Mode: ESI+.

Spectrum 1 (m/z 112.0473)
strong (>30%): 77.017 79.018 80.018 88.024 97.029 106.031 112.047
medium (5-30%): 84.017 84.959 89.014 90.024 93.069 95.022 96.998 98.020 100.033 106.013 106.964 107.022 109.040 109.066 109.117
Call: Precursor loses NH3 to 95.022, C2H4 to 84.017. RT = 3.5 min

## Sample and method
Sample origin: Mus musculus
Mass spectrometer: maXis 4G
Preparation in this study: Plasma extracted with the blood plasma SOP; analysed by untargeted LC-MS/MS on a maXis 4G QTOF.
Sample metadata: group: germ-free mouse
Dataset: Nobel twin study blood plasma
Repository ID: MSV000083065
